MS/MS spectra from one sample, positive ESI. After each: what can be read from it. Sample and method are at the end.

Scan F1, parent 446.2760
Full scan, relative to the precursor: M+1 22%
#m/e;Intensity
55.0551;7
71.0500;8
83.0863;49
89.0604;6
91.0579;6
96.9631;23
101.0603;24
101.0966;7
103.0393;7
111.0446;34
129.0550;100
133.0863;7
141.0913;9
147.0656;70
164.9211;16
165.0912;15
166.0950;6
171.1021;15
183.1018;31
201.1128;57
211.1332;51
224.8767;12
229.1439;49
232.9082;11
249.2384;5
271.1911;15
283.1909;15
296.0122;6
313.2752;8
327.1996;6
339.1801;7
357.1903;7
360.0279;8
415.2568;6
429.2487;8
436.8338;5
C22H40NO8+; most likely C22H36O8 as [M+NH4]+. No structure assigned. Retention time: 5.4 min. Collision energy 27.5.
Peak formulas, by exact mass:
- 429.2487 C22H37O8+ (loss of NH3)
- 313.2752 C19H37O3+
- 283.1909 C16H27O4+
- 271.1911 C15H27O4+
- 229.1439 C12H21O4+
- 211.1332 C12H19O3+
- 201.1128 C10H17O4+
- 183.1018 C10H15O3+
- 171.1021 C9H15O3+
- 165.0912 C10H13O2+
- 147.0656 C6H11O4+
- 141.0913 C8H13O2+
- 133.0863 C6H13O3+
- 129.0550 C6H9O3+
- 111.0446 C6H7O2+
- 103.0393 C4H7O3+
- 101.0966 C6H13O+
- 101.0603 C5H9O2+
- 89.0604 C4H9O2+
- 83.0863 C6H11+
- 71.0500 C4H7O+
- 55.0551 C4H7+
Candidates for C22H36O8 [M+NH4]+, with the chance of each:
- O=C1CCCCC(=O)OCCCCOC(=O)CCCCC(=O)OCCCCCCO1 (in silico) (0.09)
- CC1(C)COC(=O)CCCCC(=O)OCC(C)(C)COC(=O)CCCCC(=O)OC1 (0.04)
- O=C1CCCCCCC(=O)OCCCCOC(=O)CCCCC(=O)OCCCCO1 (in silico) (0.03)
- not listed (0.84)

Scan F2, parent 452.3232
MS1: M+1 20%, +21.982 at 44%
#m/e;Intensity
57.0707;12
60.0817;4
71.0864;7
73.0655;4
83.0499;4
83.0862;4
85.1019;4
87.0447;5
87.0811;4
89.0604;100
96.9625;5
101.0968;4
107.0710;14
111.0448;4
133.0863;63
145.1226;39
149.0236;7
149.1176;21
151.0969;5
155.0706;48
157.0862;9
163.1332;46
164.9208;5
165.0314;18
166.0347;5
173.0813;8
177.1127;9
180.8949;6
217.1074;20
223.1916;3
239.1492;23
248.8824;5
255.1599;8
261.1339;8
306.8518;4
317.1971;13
[M+NH4]+ of C22H42O8, probably Bis[2-(2-butoxyethoxy)ethyl] hexandioate, CCCCOCCOCCOC(=O)CCCCC(=O)OCCOCCOCCCC. Retention time: 5.3 min. Collision energy 27.5.
Peak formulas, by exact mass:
- 239.1492 C10H23O6+
- 217.1074 C10H17O5+
- 177.1127 C8H17O4+
- 173.0813 C8H13O4+
- 163.1332 C8H19O3+
- 157.0862 C8H13O3+
- 155.0706 C8H11O3+
- 151.0969 C6H15O4+
- 149.1176 C7H17O3+
- 149.0236 C8H5O3+
- 145.1226 C8H17O2+
- 133.0863 C6H13O3+
- 107.0710 C4H11O3+
- 101.0968 C6H13O+
- 89.0604 C4H9O2+
- 87.0811 C5H11O+
- 87.0447 C4H7O2+
- 85.1019 C6H13+
- 73.0655 C4H9O+
- 71.0864 C5H11+
- 57.0707 C4H9+
Candidates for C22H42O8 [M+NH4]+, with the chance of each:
- Bis[2-(2-butoxyethoxy)ethyl] hexandioate, CCCCOCCOCCOC(=O)CCCCC(=O)OCCOCCOCCCC (0.71)
- not listed (0.29)

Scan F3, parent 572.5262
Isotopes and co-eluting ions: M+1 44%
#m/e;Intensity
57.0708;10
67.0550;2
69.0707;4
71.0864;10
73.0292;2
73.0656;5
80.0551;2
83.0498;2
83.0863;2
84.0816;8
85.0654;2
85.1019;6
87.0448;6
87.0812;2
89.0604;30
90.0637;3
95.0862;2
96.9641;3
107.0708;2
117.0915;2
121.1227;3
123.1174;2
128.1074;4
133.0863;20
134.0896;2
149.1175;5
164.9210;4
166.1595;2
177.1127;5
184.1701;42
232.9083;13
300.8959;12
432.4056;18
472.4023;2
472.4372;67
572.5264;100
Ion formula probably C34H70NO5+. Retention time: 5.2 min. Collision energy 27.5.
Peak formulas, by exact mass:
- 572.5264 C34H70NO5+ (precursor)
- 472.4372 C28H58NO4+
- 432.4056 C25H54NO4+
- 184.1701 C11H22NO+
- 149.1175 C7H17O3+
- 128.1074 C7H14NO+
- 87.0448 C4H7O2+
- 85.1019 C6H13+
- 84.0816 C5H10N+
- 73.0656 C4H9O+
- 71.0864 C5H11+
- 69.0707 C5H9+
- 57.0708 C4H9+

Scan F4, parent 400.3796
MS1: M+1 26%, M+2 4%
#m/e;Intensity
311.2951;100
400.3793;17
Ion formula probably C24H50NO3+. A better scan would help confirm this. Retention time: 4.2 min. Collision energy 27.5.
Peak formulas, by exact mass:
- 400.3793 C24H50NO3+ (precursor)
- 311.2951 C20H39O2+ (loss of C4H11NO)
Candidates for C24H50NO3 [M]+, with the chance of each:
- 2-hydroxyethyl-dimethyl-(2-octadecanoyloxyethyl)azanium, CCCCCCCCCCCCCCCCCC(=O)OCC[N+](C)(C)CCO (0.10)
- not listed (0.90)

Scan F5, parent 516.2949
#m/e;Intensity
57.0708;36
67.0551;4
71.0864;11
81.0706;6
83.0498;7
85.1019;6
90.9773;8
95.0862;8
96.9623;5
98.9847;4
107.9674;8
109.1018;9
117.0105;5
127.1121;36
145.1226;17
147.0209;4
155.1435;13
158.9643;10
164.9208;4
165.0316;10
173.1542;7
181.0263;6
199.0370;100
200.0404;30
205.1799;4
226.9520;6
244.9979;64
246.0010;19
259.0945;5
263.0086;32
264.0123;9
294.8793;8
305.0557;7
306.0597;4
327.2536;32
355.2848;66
By mass alone: 173.1542 C10H21O2+, 155.1435 C10H19O+, 145.1226 C8H17O2+, 127.1121 C8H15O+, 109.1018 C8H13+, 95.0862 C7H11+, 85.1019 C6H13+, 83.0498 C5H7O+, 81.0706 C6H9+. The spectrum may be mixed. Retention time: 4.1 min. Collision energy 27.5.

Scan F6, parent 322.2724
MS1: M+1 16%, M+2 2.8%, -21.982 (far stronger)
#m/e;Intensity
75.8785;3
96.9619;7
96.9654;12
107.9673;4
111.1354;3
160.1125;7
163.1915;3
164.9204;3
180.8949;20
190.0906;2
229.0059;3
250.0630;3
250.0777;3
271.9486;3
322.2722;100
The ion is C18H37NNaO2+. Another ion of the same compound would help confirm this. Retention time: 4.2 min. Collision energy 27.5.

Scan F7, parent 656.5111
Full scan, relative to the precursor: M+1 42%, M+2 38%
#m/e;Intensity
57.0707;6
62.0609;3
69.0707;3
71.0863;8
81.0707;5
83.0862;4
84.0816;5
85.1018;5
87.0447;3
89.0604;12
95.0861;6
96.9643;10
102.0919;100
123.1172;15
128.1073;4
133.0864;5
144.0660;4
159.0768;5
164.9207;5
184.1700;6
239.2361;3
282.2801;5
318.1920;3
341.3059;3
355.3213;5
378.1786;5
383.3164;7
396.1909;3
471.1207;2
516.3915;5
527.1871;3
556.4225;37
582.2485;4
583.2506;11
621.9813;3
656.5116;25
Ion formula probably C37H70NO8+. Retention time: 4.0 min. Collision energy 27.5.
Peak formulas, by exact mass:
- 656.5116 C37H70NO8+ (precursor)
- 556.4225 C31H58NO7+
- 516.3915 C28H54NO7+
- 383.3164 C23H43O4+
- 355.3213 C22H43O3+
- 282.2801 C18H36NO+
- 184.1700 C11H22NO+
- 123.1172 C9H15+
- 102.0919 C5H12NO+
- 95.0861 C7H11+
- 85.1018 C6H13+
- 84.0816 C5H10N+
- 81.0707 C6H9+
- 71.0863 C5H11+
- 57.0707 C4H9+

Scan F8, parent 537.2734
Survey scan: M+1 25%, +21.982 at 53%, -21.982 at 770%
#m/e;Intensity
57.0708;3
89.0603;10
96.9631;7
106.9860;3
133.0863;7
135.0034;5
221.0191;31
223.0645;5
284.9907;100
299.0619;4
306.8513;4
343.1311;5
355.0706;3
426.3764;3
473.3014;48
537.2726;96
By mass alone: 133.0863 C6H13O3+, 89.0603 C4H9O2+. Retention time: 4.4 min. Collision energy 27.5.

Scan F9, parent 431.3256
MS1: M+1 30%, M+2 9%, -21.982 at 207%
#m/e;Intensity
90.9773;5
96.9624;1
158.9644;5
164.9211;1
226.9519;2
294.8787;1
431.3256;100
The ion is C24H44N2NaO3+. Another ion of the same compound would help confirm this. Retention time: 5.2 min. Collision energy 27.5.

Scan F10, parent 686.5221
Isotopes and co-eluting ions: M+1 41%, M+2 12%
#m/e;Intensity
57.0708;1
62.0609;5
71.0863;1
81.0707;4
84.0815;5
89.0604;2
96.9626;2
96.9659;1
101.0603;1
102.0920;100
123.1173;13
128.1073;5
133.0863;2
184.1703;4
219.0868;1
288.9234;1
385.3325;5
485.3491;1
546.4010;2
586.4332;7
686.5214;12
Ranked ion formulas (unconfirmed): C38H72NO9+ (score 0.83, explains 76%). Assuming C38H72NO9+: assigned ions: 586.4332 C32H60NO8+, 385.3325 C23H45O4+, 184.1703 C11H22NO+, 128.1073 C7H14NO+, 123.1173 C9H15+, 102.0920 C5H12NO+, 84.0815 C5H10N+, 81.0707 C6H9+, 62.0609 C2H8NO+. Retention time: 4.2 min. Collision energy 27.5.

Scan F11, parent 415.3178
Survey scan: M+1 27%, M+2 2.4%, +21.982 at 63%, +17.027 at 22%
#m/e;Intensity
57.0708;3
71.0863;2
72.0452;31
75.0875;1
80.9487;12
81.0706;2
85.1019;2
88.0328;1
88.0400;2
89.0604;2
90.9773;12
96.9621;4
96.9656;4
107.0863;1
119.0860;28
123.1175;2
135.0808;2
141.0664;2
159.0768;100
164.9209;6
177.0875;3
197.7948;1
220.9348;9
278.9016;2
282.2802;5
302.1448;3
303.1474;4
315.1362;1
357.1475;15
By mass alone: 159.0768 C6H11N2O3+, 119.0860 C9H11+. Retention time: 4.5 min. Collision energy 27.5.

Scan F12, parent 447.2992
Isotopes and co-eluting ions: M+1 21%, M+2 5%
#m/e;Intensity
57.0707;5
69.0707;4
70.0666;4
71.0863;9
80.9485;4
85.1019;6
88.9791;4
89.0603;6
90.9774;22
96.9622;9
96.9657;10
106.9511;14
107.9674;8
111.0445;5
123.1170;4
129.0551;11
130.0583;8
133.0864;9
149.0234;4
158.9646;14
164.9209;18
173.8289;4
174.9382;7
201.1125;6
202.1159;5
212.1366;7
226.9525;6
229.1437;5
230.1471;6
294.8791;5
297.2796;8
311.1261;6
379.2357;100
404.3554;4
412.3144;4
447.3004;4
C24H44KN2O3+; most likely C24H44N2O3 as [M+K]+. No structure assigned. Another ion of the same compound would help confirm this. Retention time: 5.2 min. Collision energy 27.5.
Peak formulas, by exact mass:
- 447.3004 C24H44KN2O3+ (precursor)
- 379.2357 C19H36KN2O3+ (loss of C5H8)
- 297.2796 C19H37O2+
- 149.0234 C8H5O3+
- 129.0551 C6H9O3+
- 123.1170 C9H15+
- 111.0445 C6H7O2+
- 88.9791 C4H2K+
- 85.1019 C6H13+
- 71.0863 C5H11+
- 57.0707 C4H9+

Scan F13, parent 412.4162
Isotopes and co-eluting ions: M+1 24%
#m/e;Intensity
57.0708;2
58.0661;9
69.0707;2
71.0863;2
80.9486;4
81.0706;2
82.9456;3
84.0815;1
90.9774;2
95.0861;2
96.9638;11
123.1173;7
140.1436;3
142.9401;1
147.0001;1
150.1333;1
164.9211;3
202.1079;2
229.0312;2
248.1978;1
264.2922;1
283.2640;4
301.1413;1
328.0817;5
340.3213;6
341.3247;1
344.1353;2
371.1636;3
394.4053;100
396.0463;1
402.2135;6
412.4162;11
C26H54NO2+; most likely C26H53NO2 as [M+H]+. No structure assigned. Retention time: 4.7 min. Collision energy 27.5.
Peak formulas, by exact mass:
- 412.4162 C26H54NO2+ (precursor)
- 394.4053 C26H52NO+ (loss of H2O)
- 340.3213 C21H42NO2+ (loss of C5H12)
- 283.2640 C18H35O2+
- 123.1173 C9H15+
- 58.0661 C3H8N+

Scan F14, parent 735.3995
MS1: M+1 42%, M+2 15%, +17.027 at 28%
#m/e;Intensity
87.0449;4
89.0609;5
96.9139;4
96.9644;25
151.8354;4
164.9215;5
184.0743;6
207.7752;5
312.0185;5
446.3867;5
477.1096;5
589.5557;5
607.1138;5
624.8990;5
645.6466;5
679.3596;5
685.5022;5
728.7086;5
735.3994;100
Ion formula probably C40H60KN2O8+. Another ion of the same compound would help confirm this. Retention time: 4.3 min. Collision energy 27.5.

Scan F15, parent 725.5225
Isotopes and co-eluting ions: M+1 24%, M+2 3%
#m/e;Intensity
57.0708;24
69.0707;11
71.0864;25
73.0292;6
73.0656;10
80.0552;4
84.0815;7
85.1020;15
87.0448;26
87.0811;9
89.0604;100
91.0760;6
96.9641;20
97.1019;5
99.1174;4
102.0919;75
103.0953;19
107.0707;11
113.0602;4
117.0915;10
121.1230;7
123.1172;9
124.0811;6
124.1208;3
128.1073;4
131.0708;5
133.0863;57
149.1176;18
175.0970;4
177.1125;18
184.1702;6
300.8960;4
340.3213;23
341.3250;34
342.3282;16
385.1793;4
Likely multiply charged ion. Another ion of the same compound would help confirm this. Retention time: 5.0 min. Collision energy 27.5.

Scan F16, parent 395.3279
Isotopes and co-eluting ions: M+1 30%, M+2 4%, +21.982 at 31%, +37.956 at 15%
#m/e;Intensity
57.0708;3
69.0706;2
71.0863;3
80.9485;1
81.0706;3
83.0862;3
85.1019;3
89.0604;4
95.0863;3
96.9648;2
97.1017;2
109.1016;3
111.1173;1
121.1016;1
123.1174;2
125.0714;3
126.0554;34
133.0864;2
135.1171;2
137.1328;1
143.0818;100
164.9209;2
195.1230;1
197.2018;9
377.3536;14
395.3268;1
Ranked ion formulas (unconfirmed): C23H43N2O3+ (score 0.77, explains 76%). Top candidate: [M+H]+ of C23H42N2O3. Assuming C23H43N2O3+: assigned ions: 197.2018 C12H25N2+, 143.0818 C6H11N2O2+, 126.0554 C6H8NO2+. Retention time: 4.6 min. Collision energy 27.5.

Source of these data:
Species: Homo sapiens
MS platform: Thermo Q Exactive Orbitrap
Material: adipose tissue
Clinical group: healthy
Extract: acetonitrile phase (polar lipids)
Sample metadata: chromatography: Reversed phase; Thermo Accucore C18 (150 x 2.1mm,2.6um); extraction phase: ACN; sample source: Gluteal WAT
Study: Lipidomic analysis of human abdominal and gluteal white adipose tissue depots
